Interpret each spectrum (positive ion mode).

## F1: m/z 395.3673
over 30%: 395.3669 [precursor] 81.0705 [C6H9+] 145.1012 [C11H13+] 159.1168 [C12H15+] 147.1168 [C11H15+] 133.1012 [C10H13+] 95.0860 [C7H11+] | 5 to 30%: 109.1015 [C8H13+] 105.0702 [C8H9+] 161.1324 [C12H17+] 107.0859 [C8H11+] 173.1323 [C13H17+] 131.0856 [C10H11+] 97.1016 [C7H13+]
Ion C29H47+, likely [M+H-2H2O]+ of C29H50O2; structure open. Class: Steroids and steroid derivatives. (p = 0.85). Observed at 6.3 min.

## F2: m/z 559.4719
over 30%: 81.0704 [C6H9+] 95.0860 [C7H11+] 109.1014 [C8H13+] 279.2315 [C18H31O2+] | 5 to 30%: 123.1169 [C9H15+] 137.1324 [C10H17+] 93.0703 [C7H9+] 121.1013 [C9H13+] 107.0858 [C8H11+] 559.4720 [precursor] 135.1168 [C10H15+] 173.1320 [C13H17+] 79.0548 [C6H7+] 83.0861 [C6H11+]
Ion formula probably C36H63O4+. (p = 0.82). Observed at 6.3 min.

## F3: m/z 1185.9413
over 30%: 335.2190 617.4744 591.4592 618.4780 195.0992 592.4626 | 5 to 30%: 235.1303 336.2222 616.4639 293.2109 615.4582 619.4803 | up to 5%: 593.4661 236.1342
Ion formula probably C72H129O12+. Another ion of the same compound would help confirm this. Some main peaks are unassigned, so the spectrum may be mixed. Observed at 6.4 min.

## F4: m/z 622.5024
over 30%: 277.2159 [C18H29O2+] 309.2421 [C19H33O3+] | 5 to 30%: 121.1014 [C9H13+] 93.0704 [C7H9+] 81.0704 [C6H9+] 95.0860 [C7H11+] 278.2194 109.1015 [C8H13+] 107.0859 [C8H11+] 217.1432 [C11H21O4+] 275.2005 [C18H27O2+] 139.1117 [C9H15O+] 135.1169 [C10H15+] 133.1013 [C10H13+]
Ion formula probably C37H68NO6+. (p = 0.52). Observed at 6.4 min.
Possible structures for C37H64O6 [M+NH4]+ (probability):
- CCCCCC1OC1CC=CCCCCCCCC(=O)OCOC(=O)CCCCCCCC=CCC1OC1CCCCC: 0.22
- other: 0.78

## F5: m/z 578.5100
over 30%: 560.5034 [C36H66NO3+ loss of H2O] 262.2527 [C18H32N+] 95.0860 [C7H11+] 81.0705 [C6H9+] 561.5067 280.2633 [C18H34NO+] 298.2737 [C18H36NO2+] 109.1015 [C8H13+] | 5 to 30%: 83.0861 [C6H11+] 97.1016 [C7H13+] 121.1014 [C9H13+] 263.2401 93.0704 [C7H9+] 135.1169 [C10H15+]
Ion C36H68NO4+, likely [M+H]+ of C36H67NO4; structure open. (p = 0.95). Observed at 6.5 min.

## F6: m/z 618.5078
over 30%: 295.2266 [C18H31O3+] 277.2161 [C18H29O2+] 339.1902 | 5 to 30%: 296.2301 335.2190 95.0860 [C7H11+] 278.2188 165.0909 [C10H13O2+] 363.2134 93.0704 [C7H9+] 121.1013 [C9H13+] 81.0706 [C6H9+] 109.1016 [C8H13+] 107.0860 [C8H11+]
Ion formula probably C38H68NO5+. (p = 0.87). Observed at 6.5 min.

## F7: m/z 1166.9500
over 30%: 295.2266 [C18H31O3+] 277.2160 [C18H29O2+] | 5 to 30%: 296.2300 278.2194 121.1014 [C9H13+] 93.0704 [C7H9+] 81.0705 [C6H9+] | up to 5%: 95.0860 [C7H11+] 135.1169 [C10H15+] 151.1118 [C10H15O+] 137.0962 [C9H13O+] 107.0859 109.1015 149.1325
Ion C72H128NO10+, likely [2M+NH4]+ of C36H62O5; structure open. Another ion of the same compound would help confirm this. (p = 0.75). Observed at 6.5 min.

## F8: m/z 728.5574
over 30%: 276.2685 [C19H34N+] 599.5033 [C39H67O4+ loss of C2H12NO3P] 600.5066 81.0705 [C6H9+] 95.0860 [C7H11+] | 5 to 30%: 277.2726 601.5143 530.4933 [C35H64NO2+ loss of C6H15O5P] 259.2421 [C19H31+] 109.1015 [C8H13+] 105.0703 [C8H9+] 93.0704 [C7H9+] 262.2574 121.1013 [C9H13+]
Ion formula probably C41H79NO7P+. (p = 0.56). Observed at 6.6 min.

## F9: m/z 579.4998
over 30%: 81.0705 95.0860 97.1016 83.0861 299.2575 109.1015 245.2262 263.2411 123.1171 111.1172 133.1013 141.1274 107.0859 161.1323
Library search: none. Formula candidates: C36H67O5+ 0.64. Assuming C36H67O5+: main product ions: 299.2575 C18H35O3+, 245.2262 C18H29+, 161.1323 C12H17+, 141.1274 C9H17O+, 133.1013 C10H13+, 123.1171 C9H15+, 111.1172 C8H15+, 109.1015 C8H13+, 107.0859 C8H11+, 97.1016 C7H13+, 95.0860 C7H11+, 83.0861 C6H11+, 81.0705 C6H9+. Observed at 6.6 min.

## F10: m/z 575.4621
over 30%: 295.2267 [C18H31O3+] 81.0705 [C6H9+] 95.0860 [C7H11+] 277.2158 121.1014 [C9H13+] 109.1015 [C8H13+] 93.0704 [C7H9+] 275.2003 [C18H27O2+] 293.2109 107.0859 [C8H11+] 133.1012 [C10H13+] | 5 to 30%: 123.1170 [C9H15+] 139.1117 [C9H15O+] 83.0861 [C6H11+]
Ion formula probably C34H64NaO5+. A better scan would help confirm this. (p = 0.69). Observed at 6.6 min.

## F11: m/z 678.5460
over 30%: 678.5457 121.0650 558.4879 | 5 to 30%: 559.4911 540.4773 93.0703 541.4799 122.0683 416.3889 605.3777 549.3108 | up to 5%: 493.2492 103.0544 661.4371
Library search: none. Formula candidates: C44H72NO4+ 0.70. Assuming C44H72NO4+: assigned ions: 558.4879 C36H64NO3+, 541.4799 C40H61+, 540.4773 C36H62NO2+, 416.3889 C28H50NO+, 121.0650 C8H9O+, 103.0544 C8H7+, 93.0703 C7H9+. Observed at 6.6 min.

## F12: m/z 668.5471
over 30%: 277.2161 [C18H29O2+] 339.2890 [C21H39O3+] 95.0861 [C7H11+] 81.0705 [C6H9+] 351.2531 [C21H35O4+] | 5 to 30%: 109.1015 [C8H13+] 121.1014 [C9H13+] 295.2267 [C18H31O3+] 93.0704 [C7H9+] 278.2193 135.1168 [C10H15+] 107.0858 [C8H11+] 84.0814 151.1119 [C10H15O+]
Ion formula probably C39H74NO7+. Observed at 6.6 min.

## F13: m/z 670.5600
over 30%: 355.2841 [C21H39O4+] 308.2580 [C19H34NO2+] 95.0860 [C7H11+] 81.0705 [C6H9+] 337.2738 [C21H37O3+] 109.1015 [C8H13+] 145.0608 97.1017 [C7H13+] 83.0861 [C6H11+] 339.2893 [C21H39O3+] 280.2631 [C18H34NO+] 106.0502 395.2904 635.5110
Ion formula probably C39H76NO7+. (p = 0.58). Observed at 6.7 min.

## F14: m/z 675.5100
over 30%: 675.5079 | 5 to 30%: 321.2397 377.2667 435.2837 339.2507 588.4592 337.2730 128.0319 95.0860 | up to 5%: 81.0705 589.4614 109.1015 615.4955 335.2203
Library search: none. No formula scored well. Small ions: 109.1015 C8H13+, 95.0860 C7H11+, 81.0705 C6H9+. Observed at 6.7 min.

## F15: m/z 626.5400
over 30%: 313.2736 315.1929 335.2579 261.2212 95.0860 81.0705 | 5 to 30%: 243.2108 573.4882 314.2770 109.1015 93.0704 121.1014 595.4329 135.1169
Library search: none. No formula scored well. Small ions: 135.1169 C10H15+, 121.1014 C9H13+, 109.1015 C8H13+, 95.0860 C7H11+, 93.0704 C7H9+, 81.0705 C6H9+. Observed at 6.7 min.

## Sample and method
Source: Zea mays
Acquired on: Q-Exactive
Health: healthy
Method: Q-Exactive LC-MS/MS
Data set: 3D-Maize I
